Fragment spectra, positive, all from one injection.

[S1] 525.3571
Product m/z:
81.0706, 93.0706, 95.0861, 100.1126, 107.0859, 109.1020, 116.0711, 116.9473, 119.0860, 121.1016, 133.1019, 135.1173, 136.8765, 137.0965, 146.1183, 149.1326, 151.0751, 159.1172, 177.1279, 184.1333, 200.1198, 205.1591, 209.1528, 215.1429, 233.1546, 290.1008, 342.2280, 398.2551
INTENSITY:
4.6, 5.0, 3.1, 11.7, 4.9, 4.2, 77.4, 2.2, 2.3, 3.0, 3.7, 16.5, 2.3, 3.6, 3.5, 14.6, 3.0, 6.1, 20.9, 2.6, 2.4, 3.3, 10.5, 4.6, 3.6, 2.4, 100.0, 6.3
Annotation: Small ions: 159.1172 C12H15+, 149.1326 C11H17+, 135.1173 C10H15+, 116.0711 C5H10NO2+, 100.1126 C6H14N+, 93.0706 C7H9+. No confident formula. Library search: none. Observed at 6.2 min.

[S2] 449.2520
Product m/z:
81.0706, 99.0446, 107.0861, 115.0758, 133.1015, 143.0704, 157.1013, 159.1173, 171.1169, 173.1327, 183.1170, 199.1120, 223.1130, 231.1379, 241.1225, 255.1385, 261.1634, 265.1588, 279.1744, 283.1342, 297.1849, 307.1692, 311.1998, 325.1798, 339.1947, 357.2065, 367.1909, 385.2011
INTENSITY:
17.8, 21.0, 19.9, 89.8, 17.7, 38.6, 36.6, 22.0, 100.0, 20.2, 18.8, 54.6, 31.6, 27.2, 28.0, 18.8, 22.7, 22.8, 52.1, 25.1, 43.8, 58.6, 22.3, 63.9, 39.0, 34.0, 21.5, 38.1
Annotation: Small ions: 173.1327 C13H17+, 171.1169 C13H15+, 159.1173 C12H15+, 157.1013 C12H13+, 133.1015 C10H13+, 115.0758 C6H11O2+, 107.0861 C8H11+, 99.0446 C5H7O2+, 81.0706 C6H9+. No confident formula. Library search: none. Observed at 5.9 min.

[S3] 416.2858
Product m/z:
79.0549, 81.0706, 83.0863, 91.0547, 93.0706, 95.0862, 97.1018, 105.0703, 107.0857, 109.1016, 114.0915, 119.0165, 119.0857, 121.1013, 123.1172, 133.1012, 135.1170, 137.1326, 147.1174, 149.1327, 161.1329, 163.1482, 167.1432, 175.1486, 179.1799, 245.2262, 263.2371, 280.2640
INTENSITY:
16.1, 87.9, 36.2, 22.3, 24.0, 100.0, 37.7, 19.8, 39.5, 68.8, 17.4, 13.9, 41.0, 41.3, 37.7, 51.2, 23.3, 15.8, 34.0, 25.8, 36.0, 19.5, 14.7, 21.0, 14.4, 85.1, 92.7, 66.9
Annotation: Small ions: 163.1482 C12H19+, 161.1329 C12H17+, 149.1327 C11H17+, 147.1174 C11H15+, 137.1326 C10H17+, 135.1170 C10H15+, 133.1012 C10H13+, 123.1172 C9H15+, 121.1013 C9H13+, 119.0857 C9H11+, 109.1016 C8H13+, 107.0857 C8H11+, 105.0703 C8H9+, 97.1018 C7H13+, 95.0862 C7H11+, 93.0706 C7H9+, 91.0547 C7H7+, 83.0863 C6H11+, 81.0706 C6H9+, 79.0549 C6H7+. Possible markers: 91.0547 (benzyl or tropylium). No confident formula. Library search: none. Observed at 6.4 min.

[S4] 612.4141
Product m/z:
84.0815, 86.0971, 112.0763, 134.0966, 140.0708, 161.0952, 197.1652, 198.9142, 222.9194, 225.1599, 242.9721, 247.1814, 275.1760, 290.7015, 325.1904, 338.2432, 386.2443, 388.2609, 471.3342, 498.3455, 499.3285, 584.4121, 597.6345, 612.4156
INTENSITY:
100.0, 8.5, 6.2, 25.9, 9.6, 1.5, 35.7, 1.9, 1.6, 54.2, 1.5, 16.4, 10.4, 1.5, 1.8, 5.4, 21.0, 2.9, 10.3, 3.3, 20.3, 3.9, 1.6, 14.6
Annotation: Small ions: 134.0966 C9H12N+, 112.0763 C6H10NO+, 86.0971 C5H12N+, 84.0815 C5H10N+. Possible markers: 84.0815 (lysine or pipecolate immonium). No confident formula. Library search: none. Observed at 6.2 min.

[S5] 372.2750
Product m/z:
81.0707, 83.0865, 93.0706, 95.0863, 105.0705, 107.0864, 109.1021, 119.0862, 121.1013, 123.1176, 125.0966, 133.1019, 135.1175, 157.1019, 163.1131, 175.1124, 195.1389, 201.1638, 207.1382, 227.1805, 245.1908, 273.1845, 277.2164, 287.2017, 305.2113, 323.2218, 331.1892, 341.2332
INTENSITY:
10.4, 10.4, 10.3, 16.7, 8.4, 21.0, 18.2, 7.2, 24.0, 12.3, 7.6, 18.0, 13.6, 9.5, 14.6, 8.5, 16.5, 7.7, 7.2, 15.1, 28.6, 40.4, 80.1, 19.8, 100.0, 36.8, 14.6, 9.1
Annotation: Likely formula C20H34O5 ([M+NH4]+, ion C20H38NO5+). (p = 0.90). Observed at 6.2 min.
Peak formulas, by exact mass: 341.2332: C19H33O5+ (CH5N lost); 323.2218: C19H31O4+ (CH7NO lost); 305.2113: C19H29O3+ (CH9NO2 lost); 287.2017: C19H27O2+ (CH11NO3 lost); 277.2164: C18H29O2+ (C2H9NO3 lost); 245.1908: C17H25O+; 227.1805: C17H23+; 201.1638: C15H21+; 195.1389: C12H19O2+; 175.1124: C12H15O+; 163.1131: C11H15O+; 157.1019: C12H13+; 135.1175: C10H15+; 133.1019: C10H13+; 125.0966: C8H13O+; 123.1176: C9H15+; 121.1013: C9H13+; 119.0862: C9H11+; 109.1021: C8H13+; 107.0864: C8H11+; 105.0705: C8H9+; 95.0863: C7H11+; 93.0706: C7H9+; 83.0865: C6H11+; 81.0707: C6H9+

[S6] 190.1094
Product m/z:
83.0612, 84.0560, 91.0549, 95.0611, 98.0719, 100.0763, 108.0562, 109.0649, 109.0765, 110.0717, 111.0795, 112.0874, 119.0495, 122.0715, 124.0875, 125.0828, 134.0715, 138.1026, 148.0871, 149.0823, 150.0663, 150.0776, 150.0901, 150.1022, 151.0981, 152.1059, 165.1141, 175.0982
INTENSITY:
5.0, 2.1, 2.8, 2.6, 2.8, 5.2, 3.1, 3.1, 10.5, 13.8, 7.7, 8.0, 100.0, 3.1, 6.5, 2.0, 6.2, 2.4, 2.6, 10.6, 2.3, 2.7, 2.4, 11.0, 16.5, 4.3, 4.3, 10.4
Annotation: Best ion formula, uncertain: C9H12N5+. This scan alone may not settle the call. Much of the strong signal is not assigned to this ion. Observed at 10.8 min.

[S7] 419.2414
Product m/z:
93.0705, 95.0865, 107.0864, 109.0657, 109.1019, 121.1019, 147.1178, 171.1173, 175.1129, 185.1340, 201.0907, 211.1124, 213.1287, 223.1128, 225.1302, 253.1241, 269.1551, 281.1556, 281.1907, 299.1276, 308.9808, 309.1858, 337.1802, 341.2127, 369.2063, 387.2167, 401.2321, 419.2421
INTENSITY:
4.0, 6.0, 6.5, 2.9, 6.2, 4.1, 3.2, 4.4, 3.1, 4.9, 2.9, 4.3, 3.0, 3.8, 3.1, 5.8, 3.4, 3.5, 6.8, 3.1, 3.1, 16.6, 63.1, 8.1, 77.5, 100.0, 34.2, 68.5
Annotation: Neutral losses: H2O to 401.2321, CH4O to 387.2167. Small ions: 109.1019 C8H13+, 107.0864 C8H11+, 95.0865 C7H11+. Ranked ion formulas (unconfirmed): C22H36NaO6+ 0.14. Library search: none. Observed at 6.5 min.

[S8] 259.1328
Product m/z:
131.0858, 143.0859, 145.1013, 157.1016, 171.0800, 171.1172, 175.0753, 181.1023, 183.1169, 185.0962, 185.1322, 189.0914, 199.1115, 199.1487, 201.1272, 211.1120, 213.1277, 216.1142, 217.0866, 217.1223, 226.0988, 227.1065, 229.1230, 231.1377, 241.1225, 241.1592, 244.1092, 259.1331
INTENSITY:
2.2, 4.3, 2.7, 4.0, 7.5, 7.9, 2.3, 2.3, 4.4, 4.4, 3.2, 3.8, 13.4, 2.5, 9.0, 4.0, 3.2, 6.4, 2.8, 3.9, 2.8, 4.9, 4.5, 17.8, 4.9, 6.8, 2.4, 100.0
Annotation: Composition C16H19O3+; not identified further. Observed at 5.9 min.

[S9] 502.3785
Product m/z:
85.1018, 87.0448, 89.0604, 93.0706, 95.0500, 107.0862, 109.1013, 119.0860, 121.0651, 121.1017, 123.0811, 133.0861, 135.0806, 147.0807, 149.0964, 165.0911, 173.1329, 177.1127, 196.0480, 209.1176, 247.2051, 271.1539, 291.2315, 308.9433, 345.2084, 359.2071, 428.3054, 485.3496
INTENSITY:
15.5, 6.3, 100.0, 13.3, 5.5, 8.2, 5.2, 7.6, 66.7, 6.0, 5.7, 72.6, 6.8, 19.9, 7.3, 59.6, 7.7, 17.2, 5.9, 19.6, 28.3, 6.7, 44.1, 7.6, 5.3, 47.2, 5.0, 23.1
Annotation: Small ions: 173.1329 C13H17+, 123.0811 C8H11O+, 121.1017 C9H13+, 121.0651 C8H9O+, 119.0860 C9H11+, 109.1013 C8H13+, 107.0862 C8H11+, 95.0500 C6H7O+, 93.0706 C7H9+, 89.0604 C4H9O2+, 87.0448 C4H7O2+, 85.1018 C6H13+. Possible markers: 89.0604 (polyethylene glycol unit). No confident formula. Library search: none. Observed at 6.9 min.

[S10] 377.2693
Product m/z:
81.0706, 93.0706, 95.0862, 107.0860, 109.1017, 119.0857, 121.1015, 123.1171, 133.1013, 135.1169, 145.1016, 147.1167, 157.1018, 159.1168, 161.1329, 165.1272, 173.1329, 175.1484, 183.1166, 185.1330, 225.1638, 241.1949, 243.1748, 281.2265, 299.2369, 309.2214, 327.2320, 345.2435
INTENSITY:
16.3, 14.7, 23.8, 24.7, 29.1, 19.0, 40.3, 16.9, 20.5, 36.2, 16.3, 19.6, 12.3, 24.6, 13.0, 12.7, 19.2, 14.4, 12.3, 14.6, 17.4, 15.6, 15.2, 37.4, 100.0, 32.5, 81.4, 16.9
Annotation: Likely formula C23H36O4 ([M+H]+, ion C23H37O4+). (p = 0.83). Observed at 5.8 min.
Peak formulas, by exact mass: 345.2435: C22H33O3+ (CH4O lost); 327.2320: C22H31O2+ (CH6O2 lost); 309.2214: C22H29O+ (CH8O3 lost); 281.2265: C21H29+ (C2H8O4 lost); 243.1748: C17H23O+; 185.1330: C14H17+; 175.1484: C13H19+; 173.1329: C13H17+; 165.1272: C11H17O+; 161.1329: C12H17+; 159.1168: C12H15+; 157.1018: C12H13+; 147.1167: C11H15+; 145.1016: C11H13+; 135.1169: C10H15+; 133.1013: C10H13+; 123.1171: C9H15+; 121.1015: C9H13+; 119.0857: C9H11+; 109.1017: C8H13+; 107.0860: C8H11+; 95.0862: C7H11+; 93.0706: C7H9+; 81.0706: C6H9+

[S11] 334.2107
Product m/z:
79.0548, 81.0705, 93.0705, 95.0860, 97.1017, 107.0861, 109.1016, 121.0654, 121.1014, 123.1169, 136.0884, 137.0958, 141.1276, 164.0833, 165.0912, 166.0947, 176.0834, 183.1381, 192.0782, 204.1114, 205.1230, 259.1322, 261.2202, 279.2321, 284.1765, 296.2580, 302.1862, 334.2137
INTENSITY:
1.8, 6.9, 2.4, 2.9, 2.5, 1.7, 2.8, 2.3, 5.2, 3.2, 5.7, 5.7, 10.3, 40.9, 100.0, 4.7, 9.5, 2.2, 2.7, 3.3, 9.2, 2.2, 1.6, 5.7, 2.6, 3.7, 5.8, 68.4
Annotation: Small ions: 121.1014 C9H13+, 81.0705 C6H9+. No confident formula. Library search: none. Observed at 6.5 min.

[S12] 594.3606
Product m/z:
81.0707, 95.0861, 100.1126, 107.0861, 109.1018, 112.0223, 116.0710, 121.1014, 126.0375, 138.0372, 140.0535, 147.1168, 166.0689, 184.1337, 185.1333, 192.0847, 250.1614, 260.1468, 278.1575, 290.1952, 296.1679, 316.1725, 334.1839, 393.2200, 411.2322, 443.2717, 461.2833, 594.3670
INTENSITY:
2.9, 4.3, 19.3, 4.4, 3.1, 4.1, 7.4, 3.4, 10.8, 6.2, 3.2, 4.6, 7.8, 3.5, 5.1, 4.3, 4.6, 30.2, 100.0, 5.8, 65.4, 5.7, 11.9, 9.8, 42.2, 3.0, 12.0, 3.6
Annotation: Small ions: 116.0710 C5H10NO2+, 100.1126 C6H14N+. No confident formula. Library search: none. Observed at 5.9 min.

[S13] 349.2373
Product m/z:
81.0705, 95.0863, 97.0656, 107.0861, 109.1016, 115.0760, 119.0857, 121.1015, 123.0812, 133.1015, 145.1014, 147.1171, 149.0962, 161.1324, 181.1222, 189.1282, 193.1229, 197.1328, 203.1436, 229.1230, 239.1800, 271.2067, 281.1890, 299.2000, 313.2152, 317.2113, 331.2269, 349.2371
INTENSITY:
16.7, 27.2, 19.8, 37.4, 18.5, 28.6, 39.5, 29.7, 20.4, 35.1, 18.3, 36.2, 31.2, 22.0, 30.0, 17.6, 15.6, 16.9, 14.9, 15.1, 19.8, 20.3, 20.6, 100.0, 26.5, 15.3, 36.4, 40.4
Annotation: Composition C21H33O4+; not identified further. (p = 0.99). Observed at 5.9 min.
Peak formulas, by exact mass: 349.2371: precursor; 331.2269: C21H31O3+ (H2O lost); 317.2113: C20H29O3+ (CH4O lost); 271.2067: C19H27O+ (C2H6O3 lost); 239.1800: C18H23+; 203.1436: C14H19O+; 193.1229: C12H17O2+; 189.1282: C13H17O+; 181.1222: C11H17O2+; 161.1324: C12H17+; 149.0962: C10H13O+; 147.1171: C11H15+; 145.1014: C11H13+; 133.1015: C10H13+; 123.0812: C8H11O+; 121.1015: C9H13+; 119.0857: C9H11+; 115.0760: C6H11O2+; 109.1016: C8H13+; 107.0861: C8H11+; 97.0656: C6H9O+; 95.0863: C7H11+; 81.0705: C6H9+

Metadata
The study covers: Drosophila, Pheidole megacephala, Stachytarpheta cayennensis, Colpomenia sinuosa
Mass spectrometer: Q Exactive
Latitude and longitude as deposited: 21.63 N, 158.05 W
Material: seawater dissolved organic matter
Method: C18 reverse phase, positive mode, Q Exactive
Extract: methanol (100%)
Dataset: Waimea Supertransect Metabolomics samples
